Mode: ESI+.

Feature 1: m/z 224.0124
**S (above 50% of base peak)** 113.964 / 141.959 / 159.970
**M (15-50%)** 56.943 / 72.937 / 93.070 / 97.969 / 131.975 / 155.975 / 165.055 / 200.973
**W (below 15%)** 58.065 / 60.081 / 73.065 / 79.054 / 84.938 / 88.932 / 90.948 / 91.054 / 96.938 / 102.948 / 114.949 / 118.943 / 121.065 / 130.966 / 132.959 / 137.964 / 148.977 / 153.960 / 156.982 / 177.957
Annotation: Reads as inorganic or metal-containing ion. (p = 0.80). Observed at 522 s.

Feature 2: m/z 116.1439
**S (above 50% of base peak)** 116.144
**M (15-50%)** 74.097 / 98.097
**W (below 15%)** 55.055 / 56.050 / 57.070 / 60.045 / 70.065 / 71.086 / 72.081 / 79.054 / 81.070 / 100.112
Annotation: C7H18N+; most likely C7H17N as [M+H]+. No structure assigned. Observed at 530 s.

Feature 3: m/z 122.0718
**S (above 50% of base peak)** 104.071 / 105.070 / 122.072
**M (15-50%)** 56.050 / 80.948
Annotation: Composition C6H8N3+; not identified further. A better scan would help confirm this. Observed at 522 s.

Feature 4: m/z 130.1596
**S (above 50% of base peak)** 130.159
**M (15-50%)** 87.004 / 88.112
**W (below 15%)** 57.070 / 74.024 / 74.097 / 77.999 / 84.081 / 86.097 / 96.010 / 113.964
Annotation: Composition C8H20N+; not identified further. Class: Organonitrogen compounds. Possibly formed in the source. (p = 1.00). Observed at 519 s.
Peaks:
57.070: C4H9+ (C4H11N lost)
74.097: C4H12N+ (C4H8 lost)
86.097: C5H12N+ (C3H8 lost)
88.112: C5H14N+ (C3H6 lost)
130.159: C8H20N+ precursor

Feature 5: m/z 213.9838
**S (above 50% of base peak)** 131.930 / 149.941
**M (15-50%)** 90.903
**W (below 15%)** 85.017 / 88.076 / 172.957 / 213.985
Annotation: Reads as inorganic or metal-containing ion. (p = 0.80). Observed at 525 s.

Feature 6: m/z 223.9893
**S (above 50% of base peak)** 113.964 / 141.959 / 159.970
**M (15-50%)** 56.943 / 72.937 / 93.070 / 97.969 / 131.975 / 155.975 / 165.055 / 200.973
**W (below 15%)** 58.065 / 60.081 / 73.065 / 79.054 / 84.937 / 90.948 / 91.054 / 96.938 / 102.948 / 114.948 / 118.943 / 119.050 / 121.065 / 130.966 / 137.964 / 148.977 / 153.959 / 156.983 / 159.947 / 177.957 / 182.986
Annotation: Reads as inorganic or metal-containing ion. (p = 0.80). Observed at 518 s.

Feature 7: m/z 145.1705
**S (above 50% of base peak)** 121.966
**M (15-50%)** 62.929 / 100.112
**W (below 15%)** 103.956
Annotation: C8H21N2+; most likely C8H20N2 as [M+H]+. No structure assigned. Some main peaks are unassigned, so the spectrum may be mixed. Observed at 528 s.

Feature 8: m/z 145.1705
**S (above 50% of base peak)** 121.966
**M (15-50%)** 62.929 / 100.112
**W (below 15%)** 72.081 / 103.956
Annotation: C8H21N2+; most likely C8H20N2 as [M+H]+. No structure assigned. Some main peaks are unassigned, so the spectrum may be mixed. Observed at 524 s.

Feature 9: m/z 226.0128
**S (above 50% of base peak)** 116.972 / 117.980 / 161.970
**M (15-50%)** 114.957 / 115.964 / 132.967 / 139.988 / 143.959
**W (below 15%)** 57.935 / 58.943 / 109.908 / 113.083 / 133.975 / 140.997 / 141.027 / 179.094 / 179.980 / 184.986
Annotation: Reads as inorganic or metal-containing ion. (p = 0.80). Observed at 528 s.

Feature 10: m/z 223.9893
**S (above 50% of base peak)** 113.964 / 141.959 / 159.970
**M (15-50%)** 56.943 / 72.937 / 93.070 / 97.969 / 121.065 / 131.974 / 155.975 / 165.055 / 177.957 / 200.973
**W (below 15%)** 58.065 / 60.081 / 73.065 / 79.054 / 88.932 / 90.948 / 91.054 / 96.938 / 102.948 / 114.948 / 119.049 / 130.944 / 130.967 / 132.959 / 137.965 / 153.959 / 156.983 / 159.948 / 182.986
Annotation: Reads as inorganic or metal-containing ion. (p = 0.80). Observed at 523 s.

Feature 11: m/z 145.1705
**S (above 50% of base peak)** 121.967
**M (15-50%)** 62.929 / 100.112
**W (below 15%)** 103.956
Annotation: C8H21N2+; most likely C8H20N2 as [M+H]+. No structure assigned. Some main peaks are unassigned, so the spectrum may be mixed. Observed at 521 s.

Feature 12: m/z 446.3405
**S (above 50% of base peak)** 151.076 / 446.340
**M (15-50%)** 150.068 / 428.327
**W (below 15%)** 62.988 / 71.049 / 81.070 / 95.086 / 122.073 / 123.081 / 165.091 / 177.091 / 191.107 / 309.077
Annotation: Candidate ion formulas, none certain: C24H49NO4P+ (score 0.68, explains 85%); C26H44N3O3+ (score 0.17, explains 91%). The first would be C24H48NO4P as [M+H]+. Under C24H49NO4P+: peaks explained: 123.081 C8H11O+, 95.086 C7H11+. Observed at 523 s.

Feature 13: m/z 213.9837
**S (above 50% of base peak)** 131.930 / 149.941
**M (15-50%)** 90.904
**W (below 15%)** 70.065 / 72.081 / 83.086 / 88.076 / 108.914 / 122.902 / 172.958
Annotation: Reads as inorganic or metal-containing ion. (p = 0.80). Observed at 519 s.

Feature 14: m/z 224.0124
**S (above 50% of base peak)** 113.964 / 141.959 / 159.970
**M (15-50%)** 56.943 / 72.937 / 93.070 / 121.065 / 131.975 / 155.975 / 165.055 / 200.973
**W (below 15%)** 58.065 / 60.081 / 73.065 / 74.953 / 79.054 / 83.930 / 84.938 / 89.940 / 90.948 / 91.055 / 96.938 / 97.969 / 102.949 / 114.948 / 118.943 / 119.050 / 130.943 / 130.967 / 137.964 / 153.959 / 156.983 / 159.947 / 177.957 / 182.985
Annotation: Reads as inorganic or metal-containing ion. (p = 0.80). Observed at 518 s.

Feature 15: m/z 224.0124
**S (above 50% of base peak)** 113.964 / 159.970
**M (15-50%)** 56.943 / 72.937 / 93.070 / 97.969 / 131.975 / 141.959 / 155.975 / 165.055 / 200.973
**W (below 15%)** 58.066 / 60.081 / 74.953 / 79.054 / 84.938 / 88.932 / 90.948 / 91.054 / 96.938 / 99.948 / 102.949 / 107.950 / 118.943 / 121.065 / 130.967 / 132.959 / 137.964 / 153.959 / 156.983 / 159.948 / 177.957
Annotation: Reads as inorganic or metal-containing ion. (p = 0.80). Observed at 526 s.

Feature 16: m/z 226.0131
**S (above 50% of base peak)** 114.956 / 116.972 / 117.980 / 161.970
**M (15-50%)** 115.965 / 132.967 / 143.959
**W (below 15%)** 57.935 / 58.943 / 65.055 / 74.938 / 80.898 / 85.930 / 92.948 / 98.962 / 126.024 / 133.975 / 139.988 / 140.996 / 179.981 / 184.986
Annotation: Reads as inorganic or metal-containing ion. (p = 0.80). Observed at 521 s.

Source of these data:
Source: Mus musculus
Acquired on: Q Exactive
Data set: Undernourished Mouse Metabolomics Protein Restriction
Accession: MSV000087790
